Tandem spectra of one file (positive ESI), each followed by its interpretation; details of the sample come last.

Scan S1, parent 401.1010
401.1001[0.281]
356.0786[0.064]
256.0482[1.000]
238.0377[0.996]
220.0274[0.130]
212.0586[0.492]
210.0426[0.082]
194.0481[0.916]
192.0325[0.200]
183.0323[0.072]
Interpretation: Reads as iron adduct ion (FeC18H23N3O4+). Elutes at 2.6 min.

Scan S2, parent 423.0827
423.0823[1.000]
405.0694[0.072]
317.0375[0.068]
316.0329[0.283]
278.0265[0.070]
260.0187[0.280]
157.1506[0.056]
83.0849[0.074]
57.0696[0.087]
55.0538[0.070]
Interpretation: By mass alone: 83.0849 C6H11+, 57.0696 C4H9+, 55.0538 C4H7+. Formula: undetermined. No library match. Elutes at 2.6 min.

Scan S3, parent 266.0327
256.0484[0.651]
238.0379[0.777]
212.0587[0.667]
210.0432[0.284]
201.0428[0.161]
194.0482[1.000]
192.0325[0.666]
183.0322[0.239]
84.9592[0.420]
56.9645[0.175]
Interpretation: Reads as calcium adduct ion (CaC10H12NO5+). Elutes at 2.6 min.

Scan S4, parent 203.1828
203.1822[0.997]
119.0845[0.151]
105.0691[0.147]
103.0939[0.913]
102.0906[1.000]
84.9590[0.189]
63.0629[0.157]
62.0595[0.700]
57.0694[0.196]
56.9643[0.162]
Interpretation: Tentatively 4-Hydroxy-1-(2-hydroxyethyl)-2,2,6,6-tetramethylpiperidine, CC1(C)CC(O)CC(C)(C)N1CCO (C11H23NO2, [M+H]+). The selected precursor is its M+1 isotope peak. Elutes at 2.6 min.

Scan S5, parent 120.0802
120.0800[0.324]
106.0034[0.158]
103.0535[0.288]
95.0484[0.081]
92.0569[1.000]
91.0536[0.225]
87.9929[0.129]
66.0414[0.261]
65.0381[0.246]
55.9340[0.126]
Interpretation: Ion formula C8H10N+; adduct and structure open. This scan alone may not settle the call. Much of the strong signal is not assigned to this ion. Elutes at 2.7 min.

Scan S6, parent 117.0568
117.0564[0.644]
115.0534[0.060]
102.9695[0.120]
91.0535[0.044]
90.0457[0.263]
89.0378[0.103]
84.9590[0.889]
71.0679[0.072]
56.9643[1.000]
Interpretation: Neutral losses: HCN to 90.0457. By mass alone: 89.0378 C7H5+. Formula: undetermined. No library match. Elutes at 2.6 min.

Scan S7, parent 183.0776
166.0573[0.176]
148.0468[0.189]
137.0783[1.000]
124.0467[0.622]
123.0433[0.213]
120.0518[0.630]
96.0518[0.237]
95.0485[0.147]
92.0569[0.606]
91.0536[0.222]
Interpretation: By mass alone: 123.0433 C7H7O2+, 95.0485 C6H7O+, 91.0536 C7H7+. Commonly read as 91.0536 (benzyl or tropylium), though other structures fit. Formula: undetermined. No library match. Elutes at 2.6 min.

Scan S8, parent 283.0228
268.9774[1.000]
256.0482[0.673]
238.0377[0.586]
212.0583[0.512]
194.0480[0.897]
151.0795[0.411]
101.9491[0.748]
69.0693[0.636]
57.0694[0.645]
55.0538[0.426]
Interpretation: Likely metal adduct ion. Elutes at 2.6 min.

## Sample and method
Species: Homo sapiens
Instrument: Orbitrap Fusion Lumos
Preparation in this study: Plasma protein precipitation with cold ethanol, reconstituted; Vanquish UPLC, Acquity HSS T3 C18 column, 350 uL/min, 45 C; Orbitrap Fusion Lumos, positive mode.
Material: plasma (NIST RM 8231 suite)
Method: C18 HSS T3, positive mode
Group: suite 2 material B
Extract: cold ethanol protein precipitation
Dataset: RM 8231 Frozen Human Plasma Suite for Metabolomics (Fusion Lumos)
